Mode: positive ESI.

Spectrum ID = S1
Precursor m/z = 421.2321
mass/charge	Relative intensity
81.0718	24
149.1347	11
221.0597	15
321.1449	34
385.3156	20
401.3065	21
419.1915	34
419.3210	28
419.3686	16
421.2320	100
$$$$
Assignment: Best ion formula, uncertain: C18H39NaO7P+. This scan alone may not settle the call. Elutes at 479 s.

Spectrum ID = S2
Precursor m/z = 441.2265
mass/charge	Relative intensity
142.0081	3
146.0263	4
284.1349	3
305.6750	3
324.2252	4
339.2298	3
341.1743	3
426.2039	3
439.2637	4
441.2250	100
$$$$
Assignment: Best ion formula, uncertain: C24H34NaO6+. This scan alone may not settle the call. Elutes at 484 s.

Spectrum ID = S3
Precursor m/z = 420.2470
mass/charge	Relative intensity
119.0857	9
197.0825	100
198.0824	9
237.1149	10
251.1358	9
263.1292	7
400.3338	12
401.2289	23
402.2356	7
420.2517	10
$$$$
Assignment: Best ion formula, uncertain: C24H35O6+. What was isolated is the M+1 isotope of that ion. (p = 0.59). Elutes at 486 s.

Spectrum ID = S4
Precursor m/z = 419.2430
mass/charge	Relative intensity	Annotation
133.1029	14	C10H13+
151.1167	16
161.1336	15	C12H17+
181.0878	15	C10H13O3+
197.0834	100	C10H13O4+
237.1165	18
399.3246	49
400.3325	23
401.2371	39	C24H33O5+ (loss of H2O)
419.2428	48	precursor
$$$$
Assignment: Best ion formula, uncertain: C24H35O6+. This scan alone may not settle the call. (p = 0.84). Elutes at 487 s.

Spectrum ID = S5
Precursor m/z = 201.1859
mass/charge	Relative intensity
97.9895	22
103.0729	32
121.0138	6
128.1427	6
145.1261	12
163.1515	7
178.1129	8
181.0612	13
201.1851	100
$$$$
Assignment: Best ion formula, uncertain: C12H25O2+. Elutes at 488 s.

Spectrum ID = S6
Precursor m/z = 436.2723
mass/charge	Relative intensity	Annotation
95.0881	24
107.0816	23
197.0859	100
197.1280	26
223.1691	34	C14H23O2+
321.2208	21	C23H29O+
401.2378	34	C24H33O5+ (loss of H2O + NH3)
401.3112	24
419.2434	50	C24H35O6+ (loss of NH3)
420.2433	23	C23H34NO6+ (loss of CH4)
$$$$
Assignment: Best ion formula, uncertain: C24H38NO6+. This scan alone may not settle the call. (p = 0.89). Elutes at 488 s.

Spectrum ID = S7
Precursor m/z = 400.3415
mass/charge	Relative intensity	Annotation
81.0694	6	C6H9+
85.0281	27	C4H5O2+
135.1161	9	C10H15+
149.1317	7	C11H17+
223.1683	5
243.2091	6
323.2734	11
341.2696	5	C20H37O4+ (loss of C3H9N)
359.2974	21
400.3408	100	precursor
$$$$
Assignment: Composition C23H46NO4+; not identified further. This scan alone may not settle the call. (p = 0.95). Elutes at 488 s.

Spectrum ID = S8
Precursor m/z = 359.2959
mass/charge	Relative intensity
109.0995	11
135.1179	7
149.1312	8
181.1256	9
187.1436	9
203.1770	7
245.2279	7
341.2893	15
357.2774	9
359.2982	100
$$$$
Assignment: Composition C24H39O2+; not identified further. Elutes at 488 s.

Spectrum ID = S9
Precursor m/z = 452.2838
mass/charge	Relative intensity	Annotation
121.1018	19	C9H13+
123.1190	14	C9H15+
138.0229	24	C3H8NO3S+
149.1325	14	C11H17+
162.0234	100	C5H8NO3S+
163.0276	13
180.0338	94	C5H10NO4S+
181.0367	14
273.2589	17	C20H33+
450.3599	13
$$$$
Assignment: [M+H]+ of C25H41NO4S; best candidate, uncertain: CC(=O)NC(CS(=O)CC=C(C)CCC=C(C)CCC=C(C)CCC=C(C)C)C(=O)O. (p = 0.53). Elutes at 492 s.
Candidates for C25H41NO4S [M+H]+, with the chance of each: CC(=O)NC(CS(=O)CC=C(C)CCC=C(C)CCC=C(C)CCC=C(C)C)C(=O)O 0.53 | not listed 0.47

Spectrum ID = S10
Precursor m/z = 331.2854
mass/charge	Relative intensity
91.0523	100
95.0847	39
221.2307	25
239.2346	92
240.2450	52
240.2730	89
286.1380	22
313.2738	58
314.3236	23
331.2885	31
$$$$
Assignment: Best ion formula, uncertain: C19H39O4+. Much of the strong signal is not assigned to this ion. Elutes at 494 s.

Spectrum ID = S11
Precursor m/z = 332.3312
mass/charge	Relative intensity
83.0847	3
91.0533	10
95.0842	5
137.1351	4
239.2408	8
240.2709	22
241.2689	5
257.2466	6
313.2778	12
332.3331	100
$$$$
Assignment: Tentatively Benzyl-dimethyl-tetradecylammonium, CCCCCCCCCCCCCC[N+](C)(C)Cc1ccccc1 or a related isomer (C23H42N, [M]+). Elutes at 495 s.

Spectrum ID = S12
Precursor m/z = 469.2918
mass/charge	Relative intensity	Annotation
83.0851	7	C6H11+
97.1028	10	C7H13+
98.9838	14	H4O4P+
155.0115	100	C3H8O5P+
173.0224	27
229.0487	61
297.2833	10	C19H37O2+
395.2572	9	C19H40O6P+ (loss of C3H6O2)
467.3979	7
469.2925	74	precursor
$$$$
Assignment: Probably LPG O-16:1, C22H45O8P, as [M+H]+. (p = 0.90). Elutes at 496 s.

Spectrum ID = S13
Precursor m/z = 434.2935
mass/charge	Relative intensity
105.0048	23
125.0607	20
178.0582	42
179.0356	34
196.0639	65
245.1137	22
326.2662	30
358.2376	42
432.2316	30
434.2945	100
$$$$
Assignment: Best ion formula, uncertain: C22H44NO5S+. This scan alone may not settle the call. Elutes at 499 s.

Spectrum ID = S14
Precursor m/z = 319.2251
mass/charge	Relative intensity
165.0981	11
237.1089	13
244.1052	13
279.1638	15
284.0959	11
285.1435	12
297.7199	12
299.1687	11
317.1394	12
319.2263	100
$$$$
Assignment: Best ion formula, uncertain: C20H31O3+. This scan alone may not settle the call. Elutes at 501 s.

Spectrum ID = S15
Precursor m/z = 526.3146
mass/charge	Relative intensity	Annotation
88.0383	15	C3H6NO2+
106.0500	33	C3H8NO3+
184.0736	58	C5H15NO4P+
341.3054	100	C21H41O3+
342.3120	25
354.3032	13	C21H40NO3+
421.2729	19	C21H42O6P+
508.3006	19	C24H47NO8P+ (loss of H2O)
524.3698	27
526.3152	37	precursor
$$$$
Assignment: Tentatively the lipid LPS 18:0 (C24H48NO9P, [M+H]+). (p = 0.55). Elutes at 504 s.

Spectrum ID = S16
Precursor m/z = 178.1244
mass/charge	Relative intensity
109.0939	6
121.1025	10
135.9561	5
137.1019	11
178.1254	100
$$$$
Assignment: Composition C11H16NO+; not identified further. This scan alone may not settle the call. Elutes at 505 s.

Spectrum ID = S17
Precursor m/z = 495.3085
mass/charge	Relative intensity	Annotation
95.0868	8	C7H11+
98.9845	21	H4O4P+
155.0113	100	C3H8O5P+
156.0140	9
173.0212	74	C3H10O6P+
229.0482	91
247.0605	8
249.2651	9
493.3774	9
495.3094	52	precursor
$$$$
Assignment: Tentatively the lipid LPG O-18:2 (C24H47O8P, [M+H]+). (p = 0.70). Elutes at 508 s.

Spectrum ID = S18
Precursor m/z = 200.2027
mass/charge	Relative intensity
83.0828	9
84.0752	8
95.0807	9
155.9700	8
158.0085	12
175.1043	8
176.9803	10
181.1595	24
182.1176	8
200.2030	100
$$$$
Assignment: Best ion formula, uncertain: C12H26NO+. This scan alone may not settle the call. Elutes at 514 s.

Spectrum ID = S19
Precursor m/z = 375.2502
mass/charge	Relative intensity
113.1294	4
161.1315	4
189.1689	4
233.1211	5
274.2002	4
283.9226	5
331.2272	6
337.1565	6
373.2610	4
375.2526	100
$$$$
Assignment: Composition C21H36NaO4+; not identified further. Another ion of the same compound would help confirm this. Elutes at 516 s.

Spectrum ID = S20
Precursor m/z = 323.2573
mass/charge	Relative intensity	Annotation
85.1030	12	C6H13+
97.1019	9	C7H13+
107.0831	10
135.1161	10	C10H15+
151.1508	10
247.2424	20	C18H31+ (loss of C2H4O3)
265.2544	36	C18H33O+ (loss of C2H2O2)
283.2636	60
321.2373	47
323.2572	100	precursor
$$$$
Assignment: Best ion formula, uncertain: C20H35O3+. This scan alone may not settle the call. (p = 0.84). Elutes at 517 s.

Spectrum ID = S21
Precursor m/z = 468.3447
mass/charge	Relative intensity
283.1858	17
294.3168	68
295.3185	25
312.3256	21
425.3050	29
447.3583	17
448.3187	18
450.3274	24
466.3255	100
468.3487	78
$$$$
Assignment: Composition C23H51NO6P+; not identified further. This scan alone may not settle the call. Elutes at 518 s.

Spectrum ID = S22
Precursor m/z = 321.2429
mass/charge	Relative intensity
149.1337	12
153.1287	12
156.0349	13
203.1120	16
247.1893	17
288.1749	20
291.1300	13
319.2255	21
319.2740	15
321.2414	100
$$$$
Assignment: Best ion formula, uncertain: C20H33O3+. This scan alone may not settle the call. Elutes at 519 s.

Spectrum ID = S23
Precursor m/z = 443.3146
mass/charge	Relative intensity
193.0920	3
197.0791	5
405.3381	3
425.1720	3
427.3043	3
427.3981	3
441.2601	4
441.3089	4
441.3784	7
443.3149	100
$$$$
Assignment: Composition C26H44NaO4+; not identified further. Another ion of the same compound would help confirm this. Elutes at 520 s.

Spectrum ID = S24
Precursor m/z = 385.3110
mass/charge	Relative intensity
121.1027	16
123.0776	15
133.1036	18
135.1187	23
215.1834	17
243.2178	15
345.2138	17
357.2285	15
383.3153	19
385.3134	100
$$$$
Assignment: Composition C26H41O2+; not identified further. This scan alone may not settle the call. Much of the strong signal is not assigned to this ion. Elutes at 521 s.

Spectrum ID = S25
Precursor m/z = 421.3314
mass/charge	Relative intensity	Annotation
121.1056	8
133.0994	10
199.1434	8
286.1745	10
339.2741	14
385.3097	100	C26H41O2+ (loss of 2 H2O)
386.3167	17
387.3023	8
387.3272	8
419.3436	13
$$$$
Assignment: Ion C26H45O4+, likely [M+H]+ of C26H44O4; structure open. (p = 0.73). Elutes at 521 s.
Candidates for C26H44O4 [M+H]+, with the chance of each: Obeticholic acid, CCC1C(O)C2C3CCC(C(C)CCC(=O)O)C3(C)CCC2C2(C)CCC(O)CC12 0.35 | CCOC(=O)CCC(C)C1CCC2C3CCC4CC(O)CCC4(C)C3CC(O)C12C 0.07 | CC(CC(C)C1CCC2C3C(O)C(C)C4CC(O)CCC4(C)C3CCC12C)C(=O)O 0.04 | CCOC(=O)CCC(C)C1CCC2C3C(O)CC4CC(O)CCC4(C)C3CCC12C 0.04 | CCC1C(O)C2C3CCC(C(C)CCC(=O)O)C3C(C)CC2C2(C)CCC(O)CC12 0.03 | not listed 0.47

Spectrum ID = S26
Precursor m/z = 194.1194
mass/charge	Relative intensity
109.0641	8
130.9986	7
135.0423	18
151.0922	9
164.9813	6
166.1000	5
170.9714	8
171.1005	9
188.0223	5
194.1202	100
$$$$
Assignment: Composition C11H16NO2+; not identified further. This scan alone may not settle the call. Elutes at 522 s.

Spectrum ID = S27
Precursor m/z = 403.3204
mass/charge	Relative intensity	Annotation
161.1358	22
179.1509	8
189.1671	14
243.2109	12	C18H27+
321.2682	8
385.3103	100	C26H41O2+ (loss of H2O)
385.3461	9
386.3139	15
401.2496	19
401.3277	8
$$$$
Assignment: Best ion formula, uncertain: C26H43O3+. (p = 0.83). Elutes at 522 s.

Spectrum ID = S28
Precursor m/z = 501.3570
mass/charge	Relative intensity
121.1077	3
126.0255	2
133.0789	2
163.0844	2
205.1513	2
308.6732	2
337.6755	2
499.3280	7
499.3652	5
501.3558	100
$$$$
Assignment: Best ion formula, uncertain: C29H50NaO5+. Another ion of the same compound would help confirm this. Elutes at 524 s.

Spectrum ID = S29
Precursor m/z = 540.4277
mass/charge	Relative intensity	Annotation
81.0708	5	C6H9+
123.1173	14	C9H15+
283.2649	23	C18H35O2+
284.2693	5
300.2863	4
340.3228	66	C21H42NO2+
341.3278	12
366.3400	6	C23H44NO2+
537.2453	5
540.4274	100	precursor
$$$$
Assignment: Ion C31H58NO6+, likely [M+H]+ of C31H57NO6; structure open. (p = 0.77). Elutes at 524 s.
Candidates for C31H57NO6 [M+H]+, with the chance of each: CCCCCCCCCCCCCCCC(=O)OCCN1C(C)(C)CC(OC(=O)CCC(=O)O)CC1(C)C (in silico) 0.23 | not listed 0.77

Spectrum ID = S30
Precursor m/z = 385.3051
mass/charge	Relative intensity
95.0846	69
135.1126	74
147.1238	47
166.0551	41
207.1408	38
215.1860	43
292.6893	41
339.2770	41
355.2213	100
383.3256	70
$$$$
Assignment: By mass alone: 147.1238 C5H15N4O+. Elutes at 527 s.

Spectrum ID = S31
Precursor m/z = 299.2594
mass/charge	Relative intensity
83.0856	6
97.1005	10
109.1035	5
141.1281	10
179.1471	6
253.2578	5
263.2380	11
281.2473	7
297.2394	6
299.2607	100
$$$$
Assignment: Composition C18H35O3+; not identified further. Elutes at 529 s.

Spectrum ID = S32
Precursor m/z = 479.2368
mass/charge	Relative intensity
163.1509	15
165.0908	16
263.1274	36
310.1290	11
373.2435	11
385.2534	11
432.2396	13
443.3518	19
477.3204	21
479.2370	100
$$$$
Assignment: Unknown. Elutes at 529 s.

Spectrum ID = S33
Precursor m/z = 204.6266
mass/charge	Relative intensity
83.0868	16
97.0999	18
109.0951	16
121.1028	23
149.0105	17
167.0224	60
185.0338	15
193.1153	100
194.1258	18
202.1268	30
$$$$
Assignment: Unassigned. Elutes at 532 s.

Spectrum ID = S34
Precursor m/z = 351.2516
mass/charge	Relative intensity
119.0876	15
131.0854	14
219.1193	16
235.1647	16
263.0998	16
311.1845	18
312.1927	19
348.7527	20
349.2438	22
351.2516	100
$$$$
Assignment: Composition C19H36NaO4+; not identified further. Another ion of the same compound would help confirm this. Much of the strong signal is not assigned to this ion. Elutes at 532 s.

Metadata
Sample origin: Mus musculus
Instrument: maXis
Study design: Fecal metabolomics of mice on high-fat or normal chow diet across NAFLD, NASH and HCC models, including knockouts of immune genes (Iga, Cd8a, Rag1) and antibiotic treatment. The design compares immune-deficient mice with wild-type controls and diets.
Treatment: high-fat diet
Method: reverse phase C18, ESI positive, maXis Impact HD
Strain: C57Bl/6
Time: 11 months
Material: feces
Extract: ethanol-water (9:1)
Health: NASH, obese, no IgM
Antibiotics: none
Dataset: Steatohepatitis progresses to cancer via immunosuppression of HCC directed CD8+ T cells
